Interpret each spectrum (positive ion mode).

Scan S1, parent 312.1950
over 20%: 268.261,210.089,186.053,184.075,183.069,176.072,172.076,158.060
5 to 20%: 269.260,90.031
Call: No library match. No formula scored well. It comes off at 6.4 min.

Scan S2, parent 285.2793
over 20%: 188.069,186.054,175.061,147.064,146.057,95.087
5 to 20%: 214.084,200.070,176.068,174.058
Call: Ion formula probably C18H37O2+. Some main peaks are unassigned, so the spectrum may be mixed. It comes off at 9.8 min.

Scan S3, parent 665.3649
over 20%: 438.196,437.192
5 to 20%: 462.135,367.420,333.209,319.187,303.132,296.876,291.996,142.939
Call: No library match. No formula scored well. It comes off at 5.9 min.

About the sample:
Study organism: Pseudomonas aeruginosa group
MS platform: maXis
Study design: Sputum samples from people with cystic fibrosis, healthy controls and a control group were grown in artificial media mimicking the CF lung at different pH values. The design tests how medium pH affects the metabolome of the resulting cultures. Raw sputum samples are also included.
Setting: pH 8.5
Health: cystic fibrosis
Material: sputum culture in artificial CF medium
Data set: WinCF pH Experiments
Repository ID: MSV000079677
